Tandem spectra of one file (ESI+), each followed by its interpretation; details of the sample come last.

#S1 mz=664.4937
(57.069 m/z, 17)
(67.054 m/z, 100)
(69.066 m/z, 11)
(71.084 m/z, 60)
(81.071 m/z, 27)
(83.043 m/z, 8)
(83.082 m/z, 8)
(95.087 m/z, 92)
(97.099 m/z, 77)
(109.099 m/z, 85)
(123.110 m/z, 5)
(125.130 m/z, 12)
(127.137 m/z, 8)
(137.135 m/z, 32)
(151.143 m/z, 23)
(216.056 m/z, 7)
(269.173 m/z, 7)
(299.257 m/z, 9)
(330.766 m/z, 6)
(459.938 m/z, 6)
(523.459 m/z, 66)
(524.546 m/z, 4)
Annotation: C35H71NO8P+; most likely C35H70NO8P as [M+H]+. No structure assigned. Estimated probability 0.73. Retention 26.2 min.
Annotated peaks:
299.257 C18H35O3+
269.173 C15H25O4+
109.099 C8H13+
97.099 C7H13+
95.087 C7H11+
81.071 C6H9+
71.084 C5H11+
67.054 C5H7+
57.069 C4H9+

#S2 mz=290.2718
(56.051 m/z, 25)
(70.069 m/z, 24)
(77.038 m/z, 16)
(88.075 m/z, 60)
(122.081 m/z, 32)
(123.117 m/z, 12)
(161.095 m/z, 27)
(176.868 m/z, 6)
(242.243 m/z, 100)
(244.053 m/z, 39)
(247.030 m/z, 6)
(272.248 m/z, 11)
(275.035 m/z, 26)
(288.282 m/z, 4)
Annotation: Small ions: 88.075 C4H10NO+, 56.051 C3H6N+. No formula scored well. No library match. Retention 26.3 min.

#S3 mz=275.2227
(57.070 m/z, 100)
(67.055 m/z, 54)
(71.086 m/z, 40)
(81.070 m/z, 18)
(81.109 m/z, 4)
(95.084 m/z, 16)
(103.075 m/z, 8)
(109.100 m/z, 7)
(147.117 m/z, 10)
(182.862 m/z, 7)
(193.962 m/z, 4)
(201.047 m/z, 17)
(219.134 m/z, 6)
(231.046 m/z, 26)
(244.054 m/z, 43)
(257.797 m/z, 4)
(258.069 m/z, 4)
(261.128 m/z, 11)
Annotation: Tentatively the lipid MG 12:0 (C15H30O4, [M+H]+). Estimated probability 0.65. Retention 26.3 min.
Annotated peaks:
147.117 C11H15+
109.100 C8H13+
103.075 C5H11O2+
95.084 C7H11+
81.070 C6H9+
71.086 C5H11+
67.055 C5H7+
57.070 C4H9+

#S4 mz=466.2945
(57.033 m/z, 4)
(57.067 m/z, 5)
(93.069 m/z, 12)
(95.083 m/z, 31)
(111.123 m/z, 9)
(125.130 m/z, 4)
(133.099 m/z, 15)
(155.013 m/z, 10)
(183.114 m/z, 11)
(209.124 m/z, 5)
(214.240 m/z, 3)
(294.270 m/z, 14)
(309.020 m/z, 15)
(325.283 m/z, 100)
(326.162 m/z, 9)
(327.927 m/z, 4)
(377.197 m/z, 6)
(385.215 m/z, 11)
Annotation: Tentative composition C22H45NO7P+. Retention 26.3 min.

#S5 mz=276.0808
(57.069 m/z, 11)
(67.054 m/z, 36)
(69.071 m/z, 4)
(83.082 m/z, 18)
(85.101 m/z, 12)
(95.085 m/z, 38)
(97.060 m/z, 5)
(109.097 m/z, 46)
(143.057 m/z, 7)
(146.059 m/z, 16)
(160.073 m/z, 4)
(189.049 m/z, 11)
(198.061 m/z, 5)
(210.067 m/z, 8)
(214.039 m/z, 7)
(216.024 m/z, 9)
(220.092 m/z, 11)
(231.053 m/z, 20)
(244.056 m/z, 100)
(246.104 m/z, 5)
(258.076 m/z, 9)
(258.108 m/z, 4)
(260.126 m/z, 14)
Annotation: Losses from the precursor: CH4O to 244.056. Small ions: 57.069 C4H9+. No formula scored well. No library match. Retention 26.4 min.

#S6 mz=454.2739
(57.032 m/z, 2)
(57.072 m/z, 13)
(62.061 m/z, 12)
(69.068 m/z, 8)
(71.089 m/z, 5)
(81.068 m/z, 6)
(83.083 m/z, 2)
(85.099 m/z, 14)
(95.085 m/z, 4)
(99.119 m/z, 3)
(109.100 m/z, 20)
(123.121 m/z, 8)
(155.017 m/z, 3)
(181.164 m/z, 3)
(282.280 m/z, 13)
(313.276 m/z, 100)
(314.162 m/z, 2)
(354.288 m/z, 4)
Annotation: Small ions: 85.099 C6H13+, 62.061 C2H8NO+, 57.072 C4H9+. No formula scored well. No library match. Retention 26.4 min.

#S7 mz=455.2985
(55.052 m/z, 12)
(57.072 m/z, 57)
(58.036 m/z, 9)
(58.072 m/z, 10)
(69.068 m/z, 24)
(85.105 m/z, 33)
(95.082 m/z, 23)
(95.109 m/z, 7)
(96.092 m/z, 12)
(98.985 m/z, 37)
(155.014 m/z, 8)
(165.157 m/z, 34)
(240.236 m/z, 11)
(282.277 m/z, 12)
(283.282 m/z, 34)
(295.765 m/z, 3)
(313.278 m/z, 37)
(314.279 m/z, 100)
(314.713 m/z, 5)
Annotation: Tentative composition C21H45NO7P+. The selected precursor is its M+1 isotope peak. Retention 26.4 min.

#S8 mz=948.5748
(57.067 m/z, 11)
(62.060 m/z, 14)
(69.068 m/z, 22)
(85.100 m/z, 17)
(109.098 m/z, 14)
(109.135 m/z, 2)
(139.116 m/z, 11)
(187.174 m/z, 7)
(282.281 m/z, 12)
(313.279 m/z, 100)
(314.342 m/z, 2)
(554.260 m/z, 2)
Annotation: Small ions: 85.100 C6H13+, 69.068 C5H9+, 62.060 C2H8NO+. No formula scored well. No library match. Retention 26.4 min.

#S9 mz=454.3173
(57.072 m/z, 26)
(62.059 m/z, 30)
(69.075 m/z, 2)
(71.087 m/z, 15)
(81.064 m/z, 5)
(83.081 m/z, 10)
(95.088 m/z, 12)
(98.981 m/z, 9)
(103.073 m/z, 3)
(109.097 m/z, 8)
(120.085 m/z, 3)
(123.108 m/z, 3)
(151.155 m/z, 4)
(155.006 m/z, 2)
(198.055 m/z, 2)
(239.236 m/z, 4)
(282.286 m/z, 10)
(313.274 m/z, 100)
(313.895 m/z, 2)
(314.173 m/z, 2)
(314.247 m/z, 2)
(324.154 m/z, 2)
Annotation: Small ions: 71.087 C5H11+, 62.059 C2H8NO+. Tentative formulas, best first: C25H44NO6+ (44% of fragment height). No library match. Retention 26.4 min.

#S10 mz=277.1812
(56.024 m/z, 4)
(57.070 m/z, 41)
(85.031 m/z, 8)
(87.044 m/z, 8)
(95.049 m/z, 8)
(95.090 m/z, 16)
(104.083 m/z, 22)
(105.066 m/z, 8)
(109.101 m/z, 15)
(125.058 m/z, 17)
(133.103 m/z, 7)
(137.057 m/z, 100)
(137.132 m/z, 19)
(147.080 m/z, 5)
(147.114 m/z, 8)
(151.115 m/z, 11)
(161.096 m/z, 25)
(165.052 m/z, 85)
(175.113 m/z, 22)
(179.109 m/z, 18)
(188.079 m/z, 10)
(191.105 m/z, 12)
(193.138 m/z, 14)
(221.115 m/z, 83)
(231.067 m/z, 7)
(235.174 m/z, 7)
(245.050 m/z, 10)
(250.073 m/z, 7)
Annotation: Tentative composition C17H25O3+. Estimated probability 0.60. Retention 26.5 min.
Annotated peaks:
221.115 C13H17O3+ (loss of C4H8)
191.105 C12H15O2+ (loss of C5H10O)
175.113 C12H15O+
161.096 C11H13O+
147.080 C10H11O+
137.132 C10H17+
125.058 C7H9O2+
109.101 C8H13+
95.049 C6H7O+
87.044 C4H7O2+
57.070 C4H9+

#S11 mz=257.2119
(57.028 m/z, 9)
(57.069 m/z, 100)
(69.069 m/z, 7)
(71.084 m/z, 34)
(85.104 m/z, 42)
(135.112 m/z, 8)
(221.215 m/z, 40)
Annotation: Tentative composition C15H29O3+. Estimated probability 0.84. Retention 26.5 min.
Annotated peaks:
71.084 C5H11+
69.069 C5H9+
57.069 C4H9+

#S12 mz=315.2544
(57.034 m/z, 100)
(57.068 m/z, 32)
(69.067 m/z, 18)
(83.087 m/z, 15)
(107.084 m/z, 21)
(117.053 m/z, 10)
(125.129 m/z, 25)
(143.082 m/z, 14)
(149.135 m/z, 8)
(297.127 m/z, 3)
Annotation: C18H35O4+; most likely C18H34O4 as [M+H]+. No structure assigned. Estimated probability 0.70. Retention 26.5 min.
Annotated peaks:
117.053 C5H9O3+
107.084 C8H11+
83.087 C6H11+
57.068 C4H9+
57.034 C3H5O+

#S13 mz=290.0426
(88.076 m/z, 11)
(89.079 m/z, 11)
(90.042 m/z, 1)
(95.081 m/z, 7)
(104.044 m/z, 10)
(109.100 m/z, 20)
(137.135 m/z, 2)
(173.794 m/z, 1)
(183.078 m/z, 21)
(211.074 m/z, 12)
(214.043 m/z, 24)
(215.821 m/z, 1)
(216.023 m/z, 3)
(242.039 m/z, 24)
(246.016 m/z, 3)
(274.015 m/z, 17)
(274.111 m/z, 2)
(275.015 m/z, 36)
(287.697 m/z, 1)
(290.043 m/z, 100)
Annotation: Losses from the precursor: CH4S to 242.039. Small ions: 88.076 C4H10NO+. No formula scored well. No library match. Retention 26.6 min.

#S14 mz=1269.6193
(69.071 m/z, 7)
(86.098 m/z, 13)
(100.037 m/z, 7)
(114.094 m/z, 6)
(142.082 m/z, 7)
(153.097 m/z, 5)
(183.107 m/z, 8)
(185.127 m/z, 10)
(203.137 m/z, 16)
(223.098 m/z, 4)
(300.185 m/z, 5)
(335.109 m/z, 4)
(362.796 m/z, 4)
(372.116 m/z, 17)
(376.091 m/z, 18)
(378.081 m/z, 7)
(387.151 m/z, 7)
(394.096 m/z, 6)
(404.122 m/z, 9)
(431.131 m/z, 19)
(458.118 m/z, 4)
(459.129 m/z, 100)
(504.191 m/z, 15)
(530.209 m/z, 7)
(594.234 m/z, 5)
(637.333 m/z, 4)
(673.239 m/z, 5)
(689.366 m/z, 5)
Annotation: C62H85N12O17+; most likely C62H84N12O17 as [M+H]+. No structure assigned. Estimated probability 0.84. Retention 26.8 min.
Annotated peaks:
86.098 C5H12N+
69.071 C5H9+
Structure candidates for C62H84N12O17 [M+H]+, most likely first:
Actinomycin X2, Cc1c2oc3c(C)ccc(C(=O)NC4C(=O)NC(C(C)C)C(=O)N5CCCC5C(=O)N(C)CC(=O)N(C)C(C(C)C)C(=O)OC4C)c3nc-2c(C(=O)NC2C(=O)NC(C(C)C)C(=O)N3CC(=O)CC3C(=O)N(C)CC(=O)N(C)C(C(C)C)C(=O)OC2C)c(N)c1=O (0.39)
Actinomycin Z4, Cc1c2oc3c(C)ccc(C(=O)NC4C(=O)NC(C(C)C)C(=O)N5C(C)CCC5C(=O)N(C)CC(=O)N(C)C(C(C)C)C(=O)OC4C)c3nc-2c(C(=O)NC2C(=O)NC(C(C)C)C(=O)N3C(C)C(=O)CC3C(=O)N(C)CC(=O)N(C)C(C)C(=O)OC2C)c(N)c1=O (0.08)
RSP 01, Cc1c2oc3c(C)ccc(C(=O)NC4C(=O)NC(C(C)C)C(=O)N5CCCC5C(=O)N(C)CC(=O)N(C)C(C(C)C)C(=O)OC4C)c3nc-2c(C(=O)NC2C(=O)NC(C(C)C)C(=O)N3C(=O)CCC3C(=O)N(C)CC(=O)N(C)C(C(C)C)C(=O)OC2C)c(N)c1=O (0.07)
other (0.46)

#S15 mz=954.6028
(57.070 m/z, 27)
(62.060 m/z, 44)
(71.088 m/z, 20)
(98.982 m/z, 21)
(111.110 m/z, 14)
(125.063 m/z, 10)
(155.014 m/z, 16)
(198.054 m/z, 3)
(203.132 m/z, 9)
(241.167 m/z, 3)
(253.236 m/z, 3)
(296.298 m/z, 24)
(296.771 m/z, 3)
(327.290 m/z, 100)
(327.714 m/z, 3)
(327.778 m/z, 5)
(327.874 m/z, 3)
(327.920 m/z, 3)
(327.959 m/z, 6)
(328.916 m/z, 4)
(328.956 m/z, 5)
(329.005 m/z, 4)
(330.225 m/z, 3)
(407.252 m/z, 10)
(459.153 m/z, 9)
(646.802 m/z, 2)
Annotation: Small ions: 62.060 C2H8NO+, 57.070 C4H9+. No formula scored well. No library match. Retention 26.8 min.

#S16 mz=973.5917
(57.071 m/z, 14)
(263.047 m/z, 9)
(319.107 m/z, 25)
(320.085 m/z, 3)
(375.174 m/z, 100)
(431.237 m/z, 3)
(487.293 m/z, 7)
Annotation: Tentative composition C58H87O8P2+. Estimated probability 0.83. Retention 26.8 min.
Annotated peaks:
57.071 C4H9+
Structure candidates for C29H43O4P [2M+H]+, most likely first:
CC(C)(C)c1cc2c(c(C(C)(C)C)c1)OP(=O)(O)Oc1c(cc(C(C)(C)C)cc1C(C)(C)C)C2 (0.30)
other (0.70)

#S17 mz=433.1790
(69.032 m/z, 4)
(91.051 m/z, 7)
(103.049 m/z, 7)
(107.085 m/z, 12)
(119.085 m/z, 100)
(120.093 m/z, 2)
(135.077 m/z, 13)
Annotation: Tentative formulas, best first: C22H29N2O5S+ (100% of fragment height). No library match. Retention 27.0 min.

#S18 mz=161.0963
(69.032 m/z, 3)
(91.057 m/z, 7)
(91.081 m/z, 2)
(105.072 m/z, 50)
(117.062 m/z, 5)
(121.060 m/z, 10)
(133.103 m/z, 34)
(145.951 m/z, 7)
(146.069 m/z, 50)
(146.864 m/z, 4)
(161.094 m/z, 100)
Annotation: Ion formula C11H13O+; adduct and structure open. A better scan would help confirm this. Retention 27.0 min.

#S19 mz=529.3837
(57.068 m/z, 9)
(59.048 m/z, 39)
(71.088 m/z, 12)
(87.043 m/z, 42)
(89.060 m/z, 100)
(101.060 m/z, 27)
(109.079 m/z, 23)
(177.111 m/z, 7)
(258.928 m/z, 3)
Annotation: Small ions: 89.060 C4H9O2+, 87.043 C4H7O2+, 59.048 C3H7O+. Often a marker: 89.060 (polyethylene glycol unit); isomers are possible. Tentative formulas, best first: C28H53N2O7+ (70% of fragment height). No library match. Retention 27.1 min.

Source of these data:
Source: Nocardia sp.
MS platform: 6530A Q-TOF LC/MS
Strain: CC227C
Latitude and longitude as deposited: 26.59 N, 102.03 W
Title: Mexican Actinobacterial Isolates
